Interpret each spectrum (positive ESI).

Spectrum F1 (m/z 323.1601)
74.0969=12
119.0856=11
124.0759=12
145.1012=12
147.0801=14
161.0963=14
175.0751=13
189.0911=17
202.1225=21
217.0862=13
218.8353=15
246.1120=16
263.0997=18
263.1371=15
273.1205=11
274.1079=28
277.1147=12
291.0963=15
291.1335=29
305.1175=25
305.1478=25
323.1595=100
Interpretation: Losses from the precursor: CH4O to 291.1335. Assigned ions: 274.1079 C15H16NO4+, 202.1225 C13H16NO+, 189.0911 C12H13O2+, 147.0801 C10H11O+. Ion formula probably C16H23N2O5+. Elutes at 170 s.

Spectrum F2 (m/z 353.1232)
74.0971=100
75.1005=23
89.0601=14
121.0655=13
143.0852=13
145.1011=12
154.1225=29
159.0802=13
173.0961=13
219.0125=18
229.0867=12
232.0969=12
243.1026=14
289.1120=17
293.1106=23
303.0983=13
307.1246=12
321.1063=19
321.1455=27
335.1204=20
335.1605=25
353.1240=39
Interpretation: Low-mass fragments fit 173.0961 C12H13O+, 145.1011 C11H13+, 121.0655 C8H9O+, 89.0601 C4H9O2+. Elutes at 171 s.

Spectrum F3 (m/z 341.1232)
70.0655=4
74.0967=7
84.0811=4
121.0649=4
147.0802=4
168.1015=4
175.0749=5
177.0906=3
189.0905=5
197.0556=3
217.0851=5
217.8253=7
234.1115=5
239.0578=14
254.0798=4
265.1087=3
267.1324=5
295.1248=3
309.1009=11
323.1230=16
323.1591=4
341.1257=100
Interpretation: Low-mass fragments fit 121.0649 C8H9O+, 84.0811 C5H10N+, 74.0967 C4H12N+, 70.0655 C4H8N+. Often a marker: 84.0811 (lysine or pipecolate immonium), 70.0655 (proline immonium); isomers are possible. Elutes at 171 s.

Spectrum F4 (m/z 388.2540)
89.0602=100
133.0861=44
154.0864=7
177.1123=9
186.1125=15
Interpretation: Main product ions: 186.1125 C9H16NO3+, 177.1123 C8H17O4+, 154.0864 C8H12NO2+, 133.0861 C6H13O3+, 89.0602 C4H9O2+. Likely Octaethylene glycol, OCCOCCOCCOCCOCCOCCOCCOCCO (C16H34O9, [M+NH4]+). Elutes at 171 s.
Ranked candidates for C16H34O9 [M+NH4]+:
0.90 Octaethylene glycol, OCCOCCOCCOCCOCCOCCOCCOCCO
0.10 other

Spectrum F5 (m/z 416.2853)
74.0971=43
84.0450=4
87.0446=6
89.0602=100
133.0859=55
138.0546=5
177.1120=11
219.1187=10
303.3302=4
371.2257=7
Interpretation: Peaks explained: 177.1120 C8H17O4+, 133.0859 C6H13O3+, 89.0602 C4H9O2+. Ion formula probably C18H42NO9+. Elutes at 171 s.

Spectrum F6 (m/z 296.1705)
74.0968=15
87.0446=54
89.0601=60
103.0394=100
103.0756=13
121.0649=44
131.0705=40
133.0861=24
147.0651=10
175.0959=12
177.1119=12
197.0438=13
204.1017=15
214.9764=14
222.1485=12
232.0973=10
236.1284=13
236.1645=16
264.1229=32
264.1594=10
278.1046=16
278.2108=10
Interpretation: Main product ions: 103.0394 C4H7O3+, 89.0601 C4H9O2+. Ion formula probably C12H26NO7+. Elutes at 171 s.

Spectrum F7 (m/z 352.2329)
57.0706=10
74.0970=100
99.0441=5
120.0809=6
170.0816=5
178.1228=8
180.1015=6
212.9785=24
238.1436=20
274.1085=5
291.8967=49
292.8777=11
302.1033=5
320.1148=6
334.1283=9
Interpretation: Low-mass fragments fit 120.0809 C8H10N+, 74.0970 C4H12N+. Elutes at 172 s.

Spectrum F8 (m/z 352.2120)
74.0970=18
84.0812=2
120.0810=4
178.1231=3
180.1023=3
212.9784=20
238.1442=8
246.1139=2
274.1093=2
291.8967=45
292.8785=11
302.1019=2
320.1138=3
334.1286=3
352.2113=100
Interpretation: Main product ions: 238.1442 C13H20NO3+, 74.0970 C4H12N+. Ion formula probably C19H30NO5+. Elutes at 172 s.

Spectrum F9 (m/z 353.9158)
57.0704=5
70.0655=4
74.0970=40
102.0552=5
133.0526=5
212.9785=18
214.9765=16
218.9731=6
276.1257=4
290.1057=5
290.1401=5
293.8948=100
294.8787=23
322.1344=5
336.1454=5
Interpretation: Losses from the precursor: C2H4O2 to 293.8948. Low-mass fragments fit 74.0970 C4H12N+. Elutes at 173 s.

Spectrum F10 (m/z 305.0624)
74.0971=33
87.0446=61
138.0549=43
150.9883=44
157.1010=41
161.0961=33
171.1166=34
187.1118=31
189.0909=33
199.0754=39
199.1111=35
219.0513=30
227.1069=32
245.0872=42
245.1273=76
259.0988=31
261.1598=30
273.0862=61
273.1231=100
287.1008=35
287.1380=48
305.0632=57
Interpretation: Low-mass fragments fit 87.0446 C4H7O2+. Elutes at 175 s.

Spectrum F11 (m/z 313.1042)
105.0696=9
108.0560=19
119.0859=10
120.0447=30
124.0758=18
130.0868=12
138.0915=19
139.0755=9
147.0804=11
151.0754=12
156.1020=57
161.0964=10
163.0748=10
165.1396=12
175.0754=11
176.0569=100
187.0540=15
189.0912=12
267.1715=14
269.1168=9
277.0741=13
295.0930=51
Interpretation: Low-mass fragments fit 156.1020 C8H14NO2+, 138.0915 C8H12NO+, 130.0868 C6H12NO2+, 124.0758 C7H10NO+, 108.0560 C5H6N3+. Elutes at 175 s.

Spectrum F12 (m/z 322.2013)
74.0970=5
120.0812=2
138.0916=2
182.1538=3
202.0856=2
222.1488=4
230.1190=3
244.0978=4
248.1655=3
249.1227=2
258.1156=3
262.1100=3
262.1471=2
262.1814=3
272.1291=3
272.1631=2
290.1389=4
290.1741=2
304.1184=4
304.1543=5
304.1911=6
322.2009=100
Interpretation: Losses from the precursor: H2O to 304.1911, C2H4O2 to 262.1814. Ion formula C18H28NO4+; adduct and structure open. Elutes at 175 s.

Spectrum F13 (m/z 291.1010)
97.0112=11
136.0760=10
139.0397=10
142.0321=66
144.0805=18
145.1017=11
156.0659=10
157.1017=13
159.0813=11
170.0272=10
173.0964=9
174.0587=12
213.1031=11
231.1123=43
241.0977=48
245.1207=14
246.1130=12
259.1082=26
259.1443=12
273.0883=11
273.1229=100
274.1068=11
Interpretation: Ion formula C11H19N2O5S+; adduct and structure open. This scan alone may not settle the call. Elutes at 176 s.

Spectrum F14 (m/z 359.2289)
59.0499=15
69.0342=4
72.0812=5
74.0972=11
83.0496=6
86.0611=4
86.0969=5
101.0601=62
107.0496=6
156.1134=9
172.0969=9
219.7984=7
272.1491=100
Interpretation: Ion formula probably C16H31N4O5+. The call may need more than this one scan. Elutes at 177 s.

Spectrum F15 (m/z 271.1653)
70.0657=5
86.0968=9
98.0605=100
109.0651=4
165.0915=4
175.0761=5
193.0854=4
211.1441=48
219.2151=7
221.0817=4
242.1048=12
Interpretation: Losses from the precursor: C2H4O2 to 211.1441. Fragment formulas: 211.1441 C11H19N2O2+, 98.0605 C5H8NO+, 86.0968 C5H12N+, 70.0657 C4H8N+. Ion formula probably C13H23N2O4+. Elutes at 178 s.

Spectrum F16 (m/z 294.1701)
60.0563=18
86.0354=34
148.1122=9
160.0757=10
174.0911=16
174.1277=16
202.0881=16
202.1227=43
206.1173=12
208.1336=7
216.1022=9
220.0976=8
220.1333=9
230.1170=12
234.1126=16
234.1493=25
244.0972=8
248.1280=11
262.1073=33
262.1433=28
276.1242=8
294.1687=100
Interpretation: Losses from the precursor: CH4O to 262.1433, C2H6O to 248.1280, C2H4O2 to 234.1493, C6H10O4 to 148.1122. Low-mass fragments fit 174.1277 C12H16N+, 160.0757 C10H10NO+, 148.1122 C10H14N+. Elutes at 178 s.

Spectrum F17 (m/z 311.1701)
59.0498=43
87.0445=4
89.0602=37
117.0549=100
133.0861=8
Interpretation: [M+H]+ of C13H26O8; best candidate, uncertain: COC(=O)COCCOCCOCCOCCOCCO. Class: Carboxylic acids and derivatives. Elutes at 178 s.
Ranked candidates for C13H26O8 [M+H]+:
0.63 COC(=O)COCCOCCOCCOCCOCCO
0.37 other

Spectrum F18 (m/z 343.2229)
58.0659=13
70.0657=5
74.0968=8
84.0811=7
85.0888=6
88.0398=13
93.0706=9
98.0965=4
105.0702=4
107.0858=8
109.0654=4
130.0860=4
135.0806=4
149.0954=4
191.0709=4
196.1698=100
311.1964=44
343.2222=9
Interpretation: Losses from the precursor: CH4O to 311.1964. Formula candidates: C17H31N2O5+ (69% of fragment height). Top candidate: [M+H]+ of C17H30N2O5. If C17H31N2O5+: fragment formulas: 311.1964 C16H27N2O4+, 196.1698 C12H22NO+, 107.0858 C8H11+, 93.0706 C7H9+, 88.0398 C3H6NO2+, 58.0659 C3H8N+. Elutes at 179 s.

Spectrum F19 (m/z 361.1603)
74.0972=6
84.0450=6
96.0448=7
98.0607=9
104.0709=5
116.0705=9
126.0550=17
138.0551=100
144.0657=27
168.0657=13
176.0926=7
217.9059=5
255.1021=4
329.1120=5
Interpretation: Assigned ions: 168.0657 C8H10NO3+, 144.0657 C6H10NO3+, 138.0551 C7H8NO2+, 126.0550 C6H8NO2+, 116.0705 C5H10NO2+, 98.0607 C5H8NO+. Ion formula probably C15H25N2O8+. Elutes at 179 s.
Ranked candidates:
0.09 COC(=O)C(C)NC(=O)C(C)OC1C(O)C2COC(O2)C1NC(C)=O as [M+H]+ (in silico)
0.04 COC(=O)C(C)NC(=O)C(C)OC1C(O)C(CO)OC(O)C1NC(C)=O as [M+H-H2O]+ (in silico)
0.87 other

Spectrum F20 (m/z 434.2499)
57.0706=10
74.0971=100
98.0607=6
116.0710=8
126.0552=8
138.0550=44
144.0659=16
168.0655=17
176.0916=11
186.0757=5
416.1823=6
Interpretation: Low-mass fragments fit 168.0655 C8H10NO3+, 144.0659 C6H10NO3+, 138.0550 C7H8NO2+, 126.0552 C6H8NO2+, 116.0710 C5H10NO2+. Elutes at 179 s.

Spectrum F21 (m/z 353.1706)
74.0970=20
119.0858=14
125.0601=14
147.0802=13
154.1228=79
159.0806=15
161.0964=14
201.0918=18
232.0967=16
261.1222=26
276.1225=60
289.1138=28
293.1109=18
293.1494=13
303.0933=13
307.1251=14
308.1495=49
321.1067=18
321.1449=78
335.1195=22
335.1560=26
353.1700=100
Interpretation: Losses from the precursor: CH4O to 321.1449, CH3NO to 308.1495, C2H4O2 to 293.1494. Fragment formulas: 321.1449 C16H21N2O5+, 308.1495 C16H22NO5+, 232.0967 C13H14NO3+, 201.0918 C13H13O2+, 154.1228 C9H16NO+, 74.0970 C4H12N+. Ion formula probably C17H25N2O6+. Elutes at 180 s.

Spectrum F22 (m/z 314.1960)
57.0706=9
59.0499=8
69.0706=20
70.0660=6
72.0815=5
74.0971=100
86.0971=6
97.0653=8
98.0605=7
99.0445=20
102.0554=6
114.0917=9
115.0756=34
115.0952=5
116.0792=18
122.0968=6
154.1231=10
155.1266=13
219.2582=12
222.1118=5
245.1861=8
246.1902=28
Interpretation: Ion formula probably C16H28NO5+. Elutes at 180 s.

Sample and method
Source given for the study: environmental samples
Acquired on: Q Exactive HF
Study design: Non-targeted LC-MS/MS of dissolved organic matter from kelp forest seawater (solid phase extracts) and of algal extracts from two sites. Water was sampled at benthos and mid-water positions along a series of numbered positions.
Preparation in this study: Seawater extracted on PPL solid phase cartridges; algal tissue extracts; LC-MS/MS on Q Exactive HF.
Extract: PPL solid phase extraction
Setting: kelp forest site 1
Water position: Benthos
Material: seawater dissolved organic matter
Study: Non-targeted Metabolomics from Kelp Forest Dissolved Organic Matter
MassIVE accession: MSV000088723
